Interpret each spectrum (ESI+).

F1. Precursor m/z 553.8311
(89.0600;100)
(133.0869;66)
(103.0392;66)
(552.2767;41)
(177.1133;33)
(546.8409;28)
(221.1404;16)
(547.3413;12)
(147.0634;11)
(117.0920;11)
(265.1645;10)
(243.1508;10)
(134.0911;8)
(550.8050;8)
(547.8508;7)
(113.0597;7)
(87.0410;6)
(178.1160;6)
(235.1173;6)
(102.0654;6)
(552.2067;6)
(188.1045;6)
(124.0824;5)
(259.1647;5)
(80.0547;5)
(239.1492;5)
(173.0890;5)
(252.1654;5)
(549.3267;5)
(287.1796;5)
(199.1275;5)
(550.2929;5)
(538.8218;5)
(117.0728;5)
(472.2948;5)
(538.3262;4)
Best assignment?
Small ions: 113.0597 C6H9O2+, 103.0392 C4H7O3+, 102.0654 C3H8N3O+, 89.0600 C4H9O2+. Commonly read as 89.0600 (polyethylene glycol unit), though other structures fit. Observed at 211 s.

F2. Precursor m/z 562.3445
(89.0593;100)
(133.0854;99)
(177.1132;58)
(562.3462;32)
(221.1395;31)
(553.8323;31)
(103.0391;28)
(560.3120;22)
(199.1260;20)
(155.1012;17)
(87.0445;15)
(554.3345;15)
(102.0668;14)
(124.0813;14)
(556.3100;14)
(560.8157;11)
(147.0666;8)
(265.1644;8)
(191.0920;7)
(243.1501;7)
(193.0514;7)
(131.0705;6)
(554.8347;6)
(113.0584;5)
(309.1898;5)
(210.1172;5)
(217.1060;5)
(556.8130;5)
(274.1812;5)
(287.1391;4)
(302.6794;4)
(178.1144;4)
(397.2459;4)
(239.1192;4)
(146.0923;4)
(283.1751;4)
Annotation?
Ion formula probably C24H52NO13+. Confidence 0.54. Observed at 211 s.
Peaks:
- 87.0445 = C4H7O2+
- 89.0593 = C4H9O2+
- 103.0391 = C4H7O3+
- 131.0705 = C6H11O3+
- 191.0920 = C8H15O5+
- 217.1060 = C10H17O5+
- 221.1395 = C13H19NO2+•
- 265.1644 = C12H25O6+
- 274.1812 = C17H24NO2+
- 309.1898 = C14H29O7+
- 562.3462 = C24H52NO13+ precursor

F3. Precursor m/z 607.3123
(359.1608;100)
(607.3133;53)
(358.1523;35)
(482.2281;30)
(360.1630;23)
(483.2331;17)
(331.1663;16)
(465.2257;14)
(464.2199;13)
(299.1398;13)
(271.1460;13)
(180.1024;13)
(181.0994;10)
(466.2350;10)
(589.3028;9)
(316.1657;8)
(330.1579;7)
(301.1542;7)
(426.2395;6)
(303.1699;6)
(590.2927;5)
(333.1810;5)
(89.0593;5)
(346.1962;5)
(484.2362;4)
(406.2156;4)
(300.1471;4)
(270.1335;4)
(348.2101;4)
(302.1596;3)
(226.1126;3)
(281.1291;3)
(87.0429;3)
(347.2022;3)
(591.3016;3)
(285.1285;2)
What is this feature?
Ion formula probably C33H43N4O7+. Confidence 0.59. Observed at 210 s.
Peaks:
- 180.1024 = C10H14NO2+
- 271.1460 = C21H19+
- 299.1398 = C17H19N2O3+
- 300.1471 = C20H18N3+
- 301.1542 = C17H21N2O3+
- 303.1699 = C17H23N2O3+
- 316.1657 = C17H22N3O3+
- 330.1579 = C21H20N3O+
- 331.1663 = C18H23N2O4+
- 333.1810 = C18H25N2O4+
- 346.1962 = C15H28N3O6+
- 359.1608 = C19H23N2O5+
- 465.2257 = C28H33O6+
- 482.2281 = C26H32N3O6+
- 483.2331 = C26H33N3O6+•
- 589.3028 = C33H41N4O6+ loss of H2O
- 607.3133 = C33H43N4O7+ precursor

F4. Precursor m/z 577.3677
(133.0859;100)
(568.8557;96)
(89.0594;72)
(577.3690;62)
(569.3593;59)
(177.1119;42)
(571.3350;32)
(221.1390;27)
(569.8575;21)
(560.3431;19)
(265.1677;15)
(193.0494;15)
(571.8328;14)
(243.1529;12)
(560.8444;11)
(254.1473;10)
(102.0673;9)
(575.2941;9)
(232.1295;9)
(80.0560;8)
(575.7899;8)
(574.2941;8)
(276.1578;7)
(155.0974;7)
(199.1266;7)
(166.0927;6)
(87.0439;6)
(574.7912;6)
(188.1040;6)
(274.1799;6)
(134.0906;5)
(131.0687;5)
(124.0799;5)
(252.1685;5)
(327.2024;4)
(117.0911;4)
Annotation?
Small ions: 89.0594 C4H9O2+, 87.0439 C4H7O2+. Commonly read as 89.0594 (polyethylene glycol unit), though other structures fit. Observed at 212 s.

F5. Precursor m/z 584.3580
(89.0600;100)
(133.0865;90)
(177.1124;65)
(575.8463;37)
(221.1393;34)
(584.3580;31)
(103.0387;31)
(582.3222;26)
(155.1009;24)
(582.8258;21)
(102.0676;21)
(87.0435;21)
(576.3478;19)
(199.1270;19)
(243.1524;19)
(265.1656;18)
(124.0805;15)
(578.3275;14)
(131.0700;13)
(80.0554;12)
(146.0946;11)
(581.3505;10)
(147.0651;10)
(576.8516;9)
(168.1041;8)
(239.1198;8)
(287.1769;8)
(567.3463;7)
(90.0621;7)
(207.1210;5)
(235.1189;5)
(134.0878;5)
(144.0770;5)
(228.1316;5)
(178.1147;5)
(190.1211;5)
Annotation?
Small ions: 103.0387 C4H7O3+, 89.0600 C4H9O2+, 87.0435 C4H7O2+. Commonly read as 89.0600 (polyethylene glycol unit), though other structures fit. Observed at 213 s.

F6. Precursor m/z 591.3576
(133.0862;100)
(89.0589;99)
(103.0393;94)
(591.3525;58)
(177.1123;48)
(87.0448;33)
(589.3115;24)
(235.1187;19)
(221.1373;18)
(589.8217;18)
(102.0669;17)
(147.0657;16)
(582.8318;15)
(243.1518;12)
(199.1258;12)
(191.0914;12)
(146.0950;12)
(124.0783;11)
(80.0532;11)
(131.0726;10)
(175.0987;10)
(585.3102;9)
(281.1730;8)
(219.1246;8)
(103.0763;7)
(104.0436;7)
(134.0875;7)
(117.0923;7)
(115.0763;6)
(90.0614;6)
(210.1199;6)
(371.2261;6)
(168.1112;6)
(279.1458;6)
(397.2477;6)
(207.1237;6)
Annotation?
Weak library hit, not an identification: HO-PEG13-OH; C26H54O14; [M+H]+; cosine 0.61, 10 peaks. Small ions: 103.0393 C4H7O3+, 89.0589 C4H9O2+, 87.0448 C4H7O2+. Commonly read as 89.0589 (polyethylene glycol unit), though other structures fit. Observed at 214 s.

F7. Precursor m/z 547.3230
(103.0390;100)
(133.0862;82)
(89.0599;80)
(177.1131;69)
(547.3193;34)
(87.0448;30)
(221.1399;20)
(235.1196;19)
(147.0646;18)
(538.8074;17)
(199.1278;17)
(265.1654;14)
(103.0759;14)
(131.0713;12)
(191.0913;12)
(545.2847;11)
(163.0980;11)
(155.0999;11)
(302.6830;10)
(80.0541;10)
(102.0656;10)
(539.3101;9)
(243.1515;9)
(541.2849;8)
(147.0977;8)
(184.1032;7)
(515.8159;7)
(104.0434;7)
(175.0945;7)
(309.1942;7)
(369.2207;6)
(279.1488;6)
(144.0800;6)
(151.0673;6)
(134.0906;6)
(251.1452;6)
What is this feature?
Small ions: 144.0800 C10H10N+, 103.0759 C5H11O2+, 103.0390 C4H7O3+, 102.0656 C3H8N3O+, 89.0599 C4H9O2+, 87.0448 C4H7O2+. Commonly read as 89.0599 (polyethylene glycol unit), though other structures fit. Observed at 211 s.

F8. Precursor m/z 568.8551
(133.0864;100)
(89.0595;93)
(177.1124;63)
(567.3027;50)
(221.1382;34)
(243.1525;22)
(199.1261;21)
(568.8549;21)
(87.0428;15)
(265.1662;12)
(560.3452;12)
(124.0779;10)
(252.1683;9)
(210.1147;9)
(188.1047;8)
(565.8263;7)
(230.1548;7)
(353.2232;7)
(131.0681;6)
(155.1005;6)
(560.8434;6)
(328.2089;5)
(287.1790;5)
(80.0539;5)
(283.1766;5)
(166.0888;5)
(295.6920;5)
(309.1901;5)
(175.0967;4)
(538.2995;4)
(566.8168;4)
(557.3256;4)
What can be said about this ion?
Small ions: 89.0595 C4H9O2+, 87.0428 C4H7O2+. Commonly read as 89.0595 (polyethylene glycol unit), though other structures fit. Observed at 211 s.

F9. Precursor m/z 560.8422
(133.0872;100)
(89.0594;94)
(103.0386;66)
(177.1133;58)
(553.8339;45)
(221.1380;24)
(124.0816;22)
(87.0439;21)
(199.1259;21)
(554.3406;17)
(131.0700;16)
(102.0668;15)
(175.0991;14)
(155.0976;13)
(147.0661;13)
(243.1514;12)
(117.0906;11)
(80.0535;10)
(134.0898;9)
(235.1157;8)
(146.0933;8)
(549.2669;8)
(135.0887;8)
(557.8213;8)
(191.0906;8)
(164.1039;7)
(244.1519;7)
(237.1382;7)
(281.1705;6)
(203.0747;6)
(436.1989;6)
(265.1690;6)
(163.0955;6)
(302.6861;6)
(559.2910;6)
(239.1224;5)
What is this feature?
Small ions: 103.0386 C4H7O3+, 89.0594 C4H9O2+, 87.0439 C4H7O2+. Commonly read as 89.0594 (polyethylene glycol unit), though other structures fit. Observed at 212 s.

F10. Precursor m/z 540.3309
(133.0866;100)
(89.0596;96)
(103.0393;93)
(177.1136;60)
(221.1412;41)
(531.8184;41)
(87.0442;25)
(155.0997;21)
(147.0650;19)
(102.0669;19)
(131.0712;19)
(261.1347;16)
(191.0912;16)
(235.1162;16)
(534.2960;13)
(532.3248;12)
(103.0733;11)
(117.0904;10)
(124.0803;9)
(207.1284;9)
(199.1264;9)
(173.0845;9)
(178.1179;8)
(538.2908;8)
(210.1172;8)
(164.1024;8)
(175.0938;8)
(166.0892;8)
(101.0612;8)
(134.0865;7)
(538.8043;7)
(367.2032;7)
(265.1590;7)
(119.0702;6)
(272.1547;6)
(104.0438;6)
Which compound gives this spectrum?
Small ions: 119.0702 C5H11O3+, 103.0393 C4H7O3+, 89.0596 C4H9O2+, 87.0442 C4H7O2+. Commonly read as 89.0596 (polyethylene glycol unit), though other structures fit. Observed at 210 s.

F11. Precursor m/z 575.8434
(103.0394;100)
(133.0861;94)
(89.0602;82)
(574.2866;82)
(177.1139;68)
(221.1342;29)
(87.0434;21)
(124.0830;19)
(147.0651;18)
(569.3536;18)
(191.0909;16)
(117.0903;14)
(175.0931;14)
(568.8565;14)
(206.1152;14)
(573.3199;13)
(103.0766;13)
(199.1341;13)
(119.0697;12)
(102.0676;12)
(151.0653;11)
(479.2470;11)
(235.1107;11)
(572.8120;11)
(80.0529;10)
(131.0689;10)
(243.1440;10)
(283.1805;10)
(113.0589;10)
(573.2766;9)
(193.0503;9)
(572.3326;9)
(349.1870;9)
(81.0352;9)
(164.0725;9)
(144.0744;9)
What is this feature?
Small ions: 119.0697 C5H11O3+, 103.0394 C4H7O3+, 89.0602 C4H9O2+, 87.0434 C4H7O2+. Commonly read as 89.0602 (polyethylene glycol unit), though other structures fit. Observed at 214 s.

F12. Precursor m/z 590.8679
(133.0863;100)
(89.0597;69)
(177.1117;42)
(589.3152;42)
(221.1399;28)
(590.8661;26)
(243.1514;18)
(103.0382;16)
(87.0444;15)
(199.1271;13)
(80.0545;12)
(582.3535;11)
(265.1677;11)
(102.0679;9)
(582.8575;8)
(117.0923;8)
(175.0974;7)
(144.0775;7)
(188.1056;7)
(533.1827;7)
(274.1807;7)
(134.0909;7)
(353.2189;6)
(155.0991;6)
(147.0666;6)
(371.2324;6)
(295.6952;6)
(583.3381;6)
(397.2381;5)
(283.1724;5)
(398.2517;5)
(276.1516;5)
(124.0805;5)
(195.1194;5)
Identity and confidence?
Small ions: 103.0382 C4H7O3+, 89.0597 C4H9O2+, 87.0444 C4H7O2+. Commonly read as 89.0597 (polyethylene glycol unit), though other structures fit. Observed at 213 s.

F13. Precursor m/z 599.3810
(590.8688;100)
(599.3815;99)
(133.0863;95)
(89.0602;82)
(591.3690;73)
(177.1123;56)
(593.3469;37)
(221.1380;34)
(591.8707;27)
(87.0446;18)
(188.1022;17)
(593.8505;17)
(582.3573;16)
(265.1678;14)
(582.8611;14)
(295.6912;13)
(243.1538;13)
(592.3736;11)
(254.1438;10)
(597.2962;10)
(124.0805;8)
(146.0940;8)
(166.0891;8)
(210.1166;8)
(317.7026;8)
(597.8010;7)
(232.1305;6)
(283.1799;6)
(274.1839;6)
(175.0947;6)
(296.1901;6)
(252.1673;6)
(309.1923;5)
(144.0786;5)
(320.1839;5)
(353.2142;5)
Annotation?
Small ions: 89.0602 C4H9O2+, 87.0446 C4H7O2+. Commonly read as 89.0602 (polyethylene glycol unit), though other structures fit. Observed at 213 s.

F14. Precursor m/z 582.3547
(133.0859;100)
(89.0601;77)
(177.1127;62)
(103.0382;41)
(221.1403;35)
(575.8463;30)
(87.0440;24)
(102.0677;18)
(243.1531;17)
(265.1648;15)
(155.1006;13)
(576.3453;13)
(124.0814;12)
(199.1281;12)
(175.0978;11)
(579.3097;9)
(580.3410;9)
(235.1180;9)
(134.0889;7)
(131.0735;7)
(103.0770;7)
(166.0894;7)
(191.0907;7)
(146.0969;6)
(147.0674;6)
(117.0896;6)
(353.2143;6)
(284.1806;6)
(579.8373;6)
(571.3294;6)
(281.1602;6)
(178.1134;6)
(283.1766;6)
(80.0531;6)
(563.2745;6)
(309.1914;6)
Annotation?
Small ions: 146.0969 C10H12N+, 103.0382 C4H7O3+, 89.0601 C4H9O2+, 87.0440 C4H7O2+. Commonly read as 89.0601 (polyethylene glycol unit), though other structures fit. Observed at 213 s.

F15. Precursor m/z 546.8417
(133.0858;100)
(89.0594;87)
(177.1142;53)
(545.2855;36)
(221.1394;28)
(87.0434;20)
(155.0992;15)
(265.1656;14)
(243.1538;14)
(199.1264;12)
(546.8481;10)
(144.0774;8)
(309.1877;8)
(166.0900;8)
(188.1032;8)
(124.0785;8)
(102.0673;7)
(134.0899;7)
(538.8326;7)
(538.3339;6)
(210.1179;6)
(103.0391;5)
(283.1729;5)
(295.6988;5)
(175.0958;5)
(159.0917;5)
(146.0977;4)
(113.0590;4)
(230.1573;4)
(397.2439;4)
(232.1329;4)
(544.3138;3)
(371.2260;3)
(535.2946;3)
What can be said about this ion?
Small ions: 103.0391 C4H7O3+, 89.0594 C4H9O2+, 87.0434 C4H7O2+. Commonly read as 89.0594 (polyethylene glycol unit), though other structures fit. Observed at 209 s.

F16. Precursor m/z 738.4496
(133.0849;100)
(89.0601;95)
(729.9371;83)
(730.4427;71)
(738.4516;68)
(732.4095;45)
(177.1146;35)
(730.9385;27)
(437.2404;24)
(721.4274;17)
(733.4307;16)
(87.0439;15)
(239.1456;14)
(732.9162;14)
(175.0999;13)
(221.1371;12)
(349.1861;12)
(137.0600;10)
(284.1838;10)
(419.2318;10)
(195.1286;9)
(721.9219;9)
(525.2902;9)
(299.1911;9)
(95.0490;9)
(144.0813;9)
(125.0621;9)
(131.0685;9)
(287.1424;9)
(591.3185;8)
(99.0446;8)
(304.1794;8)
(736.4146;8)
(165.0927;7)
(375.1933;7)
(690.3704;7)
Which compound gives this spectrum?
Small ions: 144.0813 C10H10N+, 99.0446 C5H7O2+, 89.0601 C4H9O2+, 87.0439 C4H7O2+. Commonly read as 89.0601 (polyethylene glycol unit), though other structures fit. Observed at 210 s.

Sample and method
Organism or sample type: Homo sapiens
Acquired on: maXis
Study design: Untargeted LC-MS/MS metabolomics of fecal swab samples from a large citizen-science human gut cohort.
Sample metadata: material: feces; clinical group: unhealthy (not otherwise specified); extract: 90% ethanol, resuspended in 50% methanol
Project: AmericanGut3K dataset
Tags: Fecal
